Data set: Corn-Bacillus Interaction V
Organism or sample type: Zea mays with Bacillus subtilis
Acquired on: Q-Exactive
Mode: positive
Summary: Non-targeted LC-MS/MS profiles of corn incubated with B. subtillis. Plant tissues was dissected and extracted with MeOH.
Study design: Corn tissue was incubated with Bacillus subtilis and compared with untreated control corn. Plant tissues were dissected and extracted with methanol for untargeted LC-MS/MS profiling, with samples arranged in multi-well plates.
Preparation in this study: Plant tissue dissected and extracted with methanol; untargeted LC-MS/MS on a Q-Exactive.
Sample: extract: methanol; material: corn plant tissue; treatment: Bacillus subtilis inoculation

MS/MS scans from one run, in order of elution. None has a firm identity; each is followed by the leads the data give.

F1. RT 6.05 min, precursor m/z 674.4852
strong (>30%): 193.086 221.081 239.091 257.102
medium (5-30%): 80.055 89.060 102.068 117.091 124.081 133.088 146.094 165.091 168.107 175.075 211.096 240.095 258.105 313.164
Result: Ion formula probably C36H68NO10+. This spectrum alone may not be enough to confirm it.
Peak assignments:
  117.091: C6H13O2+
  165.091: C10H13O2+
  175.075: C11H11O2+
  193.086: C11H13O3+
  211.096: C11H15O4+
  221.081: C12H13O4+
  239.091: C12H15O5+
  257.102: C12H17O6+
  313.164: C16H25O6+

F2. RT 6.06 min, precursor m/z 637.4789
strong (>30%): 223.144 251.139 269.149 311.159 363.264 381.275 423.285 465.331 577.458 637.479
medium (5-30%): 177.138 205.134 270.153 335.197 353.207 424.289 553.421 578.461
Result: Tentative formulas, best first: C36H65N2O7+ (92% of fragment height). Mass differences fit C2H4O2 to 577.458.

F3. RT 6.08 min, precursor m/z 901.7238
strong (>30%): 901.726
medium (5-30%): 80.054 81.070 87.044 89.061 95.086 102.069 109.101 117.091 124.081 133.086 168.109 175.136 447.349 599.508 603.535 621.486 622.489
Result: Ion formula probably C57H98NaO6+.
Peak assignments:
  81.070: C6H9+
  87.044: C4H7O2+
  95.086: C7H11+
  109.101: C8H13+
  117.091: C6H13O2+
  447.349: C28H47O4+
  599.508: C39H67O4+
  622.489: C39H67NaO4+•
  901.726: C57H98NaO6+ (precursor)

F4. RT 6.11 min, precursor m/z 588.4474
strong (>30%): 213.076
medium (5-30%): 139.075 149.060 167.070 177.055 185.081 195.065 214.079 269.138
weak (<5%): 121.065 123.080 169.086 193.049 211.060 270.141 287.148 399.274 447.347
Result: Likely formula C32H58O8 ([M+NH4]+, ion C32H62NO8+). Likely class: Carboxylic acids and derivatives.
Peak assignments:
  121.065: C8H9O+
  139.075: C8H11O2+
  149.060: C9H9O2+
  167.070: C9H11O3+
  177.055: C10H9O3+
  185.081: C9H13O4+
  195.065: C10H11O4+
  213.076: C10H13O5+
  269.138: C14H21O5+
  287.148: C14H23O6+
Possible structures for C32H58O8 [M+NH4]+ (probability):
  tris(2-ethylhexyl) 2-acetyloxypropane-1,2,3-tricarboxylate, CCCCC(CC)COC(=O)CC(CC(=O)OCC(CC)CCCC)(OC(C)=O)C(=O)OCC(CC)CCCC, p=0.27
  none of these, p=0.73

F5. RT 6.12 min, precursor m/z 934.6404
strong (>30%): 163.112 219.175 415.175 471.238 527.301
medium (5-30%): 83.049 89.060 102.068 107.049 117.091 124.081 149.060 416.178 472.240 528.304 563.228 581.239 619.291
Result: Tentatively CC(C)(C)c1cc(CCC(=O)OCC(CO)(COC(=O)CCc2cc(C(C)(C)C)c(O)c(C(C)(C)C)c2)COC(=O)CCc2cc(C(C)(C)C)c(O)c(C(C)(C)C)c2)cc(C(C)(C)C)c1O (C56H84O10, [M+NH4]+).
Peak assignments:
  83.049: C5H7O+
  107.049: C7H7O+
  117.091: C6H13O2+
  149.060: C9H9O2+
  163.112: C11H15O+
  219.175: C15H23O+
  415.175: C23H27O7+
  471.238: C27H35O7+
  527.301: C31H43O7+
  581.239: C32H37O10+
Possible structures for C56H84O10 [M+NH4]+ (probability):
  CC(C)(C)c1cc(CCC(=O)OCC(CO)(COC(=O)CCc2cc(C(C)(C)C)c(O)c(C(C)(C)C)c2)COC(=O)CCc2cc(C(C)(C)C)c(O)c(C(C)(C)C)c2)cc(C(C)(C)C)c1O, p=0.60
  none of these, p=0.40

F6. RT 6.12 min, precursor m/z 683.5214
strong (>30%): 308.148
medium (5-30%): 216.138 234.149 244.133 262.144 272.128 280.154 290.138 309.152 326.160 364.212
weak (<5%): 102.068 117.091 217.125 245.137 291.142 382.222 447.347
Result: Ion formula probably C38H71N2O8+.
Peak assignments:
  216.138: C14H18NO+
  234.149: C14H20NO2+
  244.133: C15H18NO2+
  262.144: C15H20NO3+
  272.128: C16H18NO3+
  280.154: C15H22NO4+
  290.138: C16H20NO4+
  308.148: C16H22NO5+
  326.160: C16H24NO6+
  364.212: C20H30NO5+
  382.222: C20H32NO6+

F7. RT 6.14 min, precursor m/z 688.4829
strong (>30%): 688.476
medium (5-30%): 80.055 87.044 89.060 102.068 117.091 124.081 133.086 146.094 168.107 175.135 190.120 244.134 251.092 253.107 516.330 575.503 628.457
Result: No confident match or formula.

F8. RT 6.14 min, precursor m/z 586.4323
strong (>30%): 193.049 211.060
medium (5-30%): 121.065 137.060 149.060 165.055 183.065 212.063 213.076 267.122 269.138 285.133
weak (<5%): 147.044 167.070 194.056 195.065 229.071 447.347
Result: Ion formula probably C32H60NO8+.
Peak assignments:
  121.065: C8H9O+
  137.060: C8H9O2+
  149.060: C9H9O2+
  165.055: C9H9O3+
  183.065: C9H11O4+
  193.049: C10H9O4+
  211.060: C10H11O5+
  213.076: C10H13O5+
  229.071: C10H13O6+
  267.122: C14H19O5+
  269.138: C14H21O5+
  285.133: C14H21O6+

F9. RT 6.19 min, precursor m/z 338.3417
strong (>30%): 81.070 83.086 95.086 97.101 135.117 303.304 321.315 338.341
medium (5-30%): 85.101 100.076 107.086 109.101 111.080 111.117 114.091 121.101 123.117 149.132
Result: Likely formula C22H43NO ([M+H]+, ion C22H44NO+). Likely class: Fatty Acyls.
Peak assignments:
  81.070: C6H9+
  83.086: C6H11+
  85.101: C6H13+
  95.086: C7H11+
  97.101: C7H13+
  100.076: C5H10NO+
  107.086: C8H11+
  109.101: C8H13+
  111.080: C7H11O+
  111.117: C8H15+
  114.091: C6H12NO+
  121.101: C9H13+
  123.117: C9H15+
  135.117: C10H15+
  149.132: C11H17+
  303.304: C22H39+ (H2O + NH3 lost)
  321.315: C22H41O+ (NH3 lost)
  338.341: C22H44NO+ (precursor)

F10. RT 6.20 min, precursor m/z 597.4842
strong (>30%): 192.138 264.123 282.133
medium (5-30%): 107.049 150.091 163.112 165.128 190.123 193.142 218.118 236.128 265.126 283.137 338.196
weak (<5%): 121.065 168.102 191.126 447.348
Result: Ion formula probably C39H65O4+. A better scan would help confirm this. Much of the strong signal is not assigned to this ion.

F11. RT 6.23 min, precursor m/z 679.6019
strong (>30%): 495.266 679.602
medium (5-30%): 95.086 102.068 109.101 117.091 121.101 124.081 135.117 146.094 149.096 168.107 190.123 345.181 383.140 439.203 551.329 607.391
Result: No confident match or formula.

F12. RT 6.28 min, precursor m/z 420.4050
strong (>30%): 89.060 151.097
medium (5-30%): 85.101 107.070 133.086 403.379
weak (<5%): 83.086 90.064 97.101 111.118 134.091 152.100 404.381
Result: Tentatively 2-[2-(2-octadecoxyethoxy)ethoxy]ethanol, CCCCCCCCCCCCCCCCCCOCCOCCOCCO or a related isomer (C24H50O4, [M+NH4]+). Likely class: Organooxygen compounds.
Peak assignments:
  85.101: C6H13+
  107.070: C4H11O3+
  151.097: C6H15O4+
  403.379: C24H51O4+ (NH3 lost)
Possible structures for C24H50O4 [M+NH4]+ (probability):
  2-[2-(2-octadecoxyethoxy)ethoxy]ethanol, CCCCCCCCCCCCCCCCCCOCCOCCOCCO, p=0.66
  CC(C)CCCCCCCCCCCCCCCOCCOCCOCCO (in silico), p=0.03
  none of these, p=0.31

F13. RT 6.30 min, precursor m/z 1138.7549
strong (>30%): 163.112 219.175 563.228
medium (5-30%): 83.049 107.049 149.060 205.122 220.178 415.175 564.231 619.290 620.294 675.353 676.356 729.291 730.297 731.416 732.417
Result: Ion formula probably C69H104NO12+.
Peak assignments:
  83.049: C5H7O+
  107.049: C7H7O+
  149.060: C9H9O2+
  163.112: C11H15O+
  205.122: C13H17O2+
  219.175: C15H23O+
  415.175: C23H27O7+
  675.353: C40H51O9+
  729.291: C41H45O12+
  731.416: C44H59O9+
Possible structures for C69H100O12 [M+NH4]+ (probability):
  CC(C)(C)c1cc(CCC(=O)OC(OC(=O)CCc2cc(C(C)(C)C)c(O)c(C(C)(C)C)c2)(OC(=O)CCc2cc(C(C)(C)C)c(O)c(C(C)(C)C)c2)OC(=O)CCc2cc(C(C)(C)C)c(O)c(C(C)(C)C)c2)cc(C(C)(C)C)c1O, p=0.11
  CC(C)(C)c1cc(CCC(=O)OCC(COC(=O)CCc2cc(C(C)(C)C)c(O)c(C(C)(C)C)c2)(COC(=O)CCc2cc(C(C)(C)C)c(O)c(C(C)(C)C)c2)COC(=O)CCc2cc(C(C)(C)C)c(O)c(C(C)(C)C)c2)ccc1O, p=0.09
  none of these, p=0.80

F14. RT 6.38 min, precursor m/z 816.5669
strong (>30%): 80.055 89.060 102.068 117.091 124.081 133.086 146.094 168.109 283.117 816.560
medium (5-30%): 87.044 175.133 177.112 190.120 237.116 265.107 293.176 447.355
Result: Unknown.

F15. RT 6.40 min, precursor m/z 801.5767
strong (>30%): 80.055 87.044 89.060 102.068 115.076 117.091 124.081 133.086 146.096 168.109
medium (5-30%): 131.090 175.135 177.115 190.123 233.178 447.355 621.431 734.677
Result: Unknown.

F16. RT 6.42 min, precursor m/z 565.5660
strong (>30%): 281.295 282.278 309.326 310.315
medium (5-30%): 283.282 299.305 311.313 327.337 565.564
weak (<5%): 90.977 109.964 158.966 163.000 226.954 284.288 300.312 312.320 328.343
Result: Likely N-[2-(hexadecanoylamino)ethyl]octadecanamide, CCCCCCCCCCCCCCCCCC(=O)NCCNC(=O)CCCCCCCCCCCCCCC or a close isomer (C36H72N2O2, [M+H]+). Likely class: Fatty Acyls.
Peak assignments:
  281.295: C18H37N2+
  282.278: C18H36NO+
  299.305: C18H39N2O+
  309.326: C20H41N2+
  327.337: C20H43N2O+
  565.564: C36H73N2O2+ (precursor)
Possible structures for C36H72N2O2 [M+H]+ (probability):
  N-[2-(hexadecanoylamino)ethyl]octadecanamide, CCCCCCCCCCCCCCCCCC(=O)NCCNC(=O)CCCCCCCCCCCCCCC, p=0.73
  none of these, p=0.27

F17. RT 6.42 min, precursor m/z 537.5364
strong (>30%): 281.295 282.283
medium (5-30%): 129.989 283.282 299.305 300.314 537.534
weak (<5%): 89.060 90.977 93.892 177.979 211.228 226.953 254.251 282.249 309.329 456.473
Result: Ion formula probably C34H69N2O2+. This spectrum alone may not be enough to confirm it. Much of the strong signal is not assigned to this ion.

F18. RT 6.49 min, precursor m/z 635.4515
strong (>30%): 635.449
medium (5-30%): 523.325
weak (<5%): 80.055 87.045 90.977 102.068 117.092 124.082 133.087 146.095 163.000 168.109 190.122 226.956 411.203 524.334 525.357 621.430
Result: Likely formula C35H64O8 ([M+Na]+, ion C35H64NaO8+). A better scan would help confirm this.
Peak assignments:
  87.045: C4H7O2+
  117.092: C6H13O2+
  163.000: C6H4NaO4+
  523.325: C27H48NaO8+
  621.430: C34H62NaO8+ (CH2 lost)
  635.449: C35H64NaO8+ (precursor)

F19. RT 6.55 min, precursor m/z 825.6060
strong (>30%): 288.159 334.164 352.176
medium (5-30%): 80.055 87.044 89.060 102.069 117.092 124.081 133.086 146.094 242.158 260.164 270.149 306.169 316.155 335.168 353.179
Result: Unknown.

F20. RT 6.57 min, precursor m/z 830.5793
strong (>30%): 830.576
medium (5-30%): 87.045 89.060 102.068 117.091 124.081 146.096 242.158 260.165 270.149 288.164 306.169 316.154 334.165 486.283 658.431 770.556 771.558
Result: Mass differences fit C2H4O2 to 770.556.

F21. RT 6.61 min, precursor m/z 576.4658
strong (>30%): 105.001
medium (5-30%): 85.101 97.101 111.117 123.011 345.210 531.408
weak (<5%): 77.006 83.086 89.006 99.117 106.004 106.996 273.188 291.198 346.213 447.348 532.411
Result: Likely formula C32H62O5S ([M+NH4]+, ion C32H66NO5S+). Likely class: Carboxylic acids and derivatives.
Peak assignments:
  77.006: C2H5OS+
  83.086: C6H11+
  85.101: C6H13+
  97.101: C7H13+
  105.001: C3H5O2S+
  111.117: C8H15+
  123.011: C3H7O3S+
  273.188: C15H29O2S+
  291.198: C15H31O3S+
  531.408: C30H59O5S+ (C2H7N lost)
Possible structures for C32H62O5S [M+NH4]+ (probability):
  CCCCCCCCCCCCCCOC(=O)CCS(=O)CCC(=O)OCCCCCCCCCCCC (in silico), p=0.19
  none of these, p=0.81

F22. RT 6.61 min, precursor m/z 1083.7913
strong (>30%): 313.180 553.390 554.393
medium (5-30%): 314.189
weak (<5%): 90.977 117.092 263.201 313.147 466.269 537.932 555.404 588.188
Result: Composition C60H116NaO10S2+; not identified further. This ion alone may not settle the call. Much of the strong signal is not assigned to this ion.

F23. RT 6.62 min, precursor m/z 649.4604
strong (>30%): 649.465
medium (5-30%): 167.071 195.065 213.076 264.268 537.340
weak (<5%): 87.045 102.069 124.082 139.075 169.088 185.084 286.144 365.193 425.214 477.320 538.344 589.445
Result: Ion formula probably C36H66NaO8+. A better scan would help confirm this.
Peak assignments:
  87.045: C4H7O2+
  139.075: C8H11O2+
  167.071: C9H11O3+
  195.065: C10H11O4+
  213.076: C10H13O5+
  365.193: C18H30NaO6+
  425.214: C20H34NaO8+
  477.320: C26H46NaO6+
  537.340: C28H50NaO8+
  589.445: C34H62NaO6+ (C2H4O2 lost)
  649.465: C36H66NaO8+ (precursor)

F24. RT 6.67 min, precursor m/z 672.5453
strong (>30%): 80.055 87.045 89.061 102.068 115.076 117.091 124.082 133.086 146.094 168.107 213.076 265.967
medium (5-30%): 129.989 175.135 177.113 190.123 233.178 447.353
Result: Ion formula probably C38H74NO8+. This spectrum alone may not be enough to confirm it.
Peak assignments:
  87.045: C4H7O2+
  115.076: C6H11O2+
  117.091: C6H13O2+
  129.989: C4H2O5+•
  175.135: C12H17N+•
  190.123: C12H16NO+
  213.076: C10H13O5+
  233.178: C15H23NO+•

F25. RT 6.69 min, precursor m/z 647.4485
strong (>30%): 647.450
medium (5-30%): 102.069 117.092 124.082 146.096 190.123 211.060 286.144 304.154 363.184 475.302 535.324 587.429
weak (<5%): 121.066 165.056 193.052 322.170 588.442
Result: Likely formula C36H64O8 ([M+Na]+, ion C36H64NaO8+). A better scan would help confirm this.
Peak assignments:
  211.060: C10H11O5+
  475.302: C26H44NaO6+
  535.324: C28H48NaO8+
  587.429: C34H60NaO6+ (C2H4O2 lost)
  588.442: C36H60O6+•
  647.450: C36H64NaO8+ (precursor)
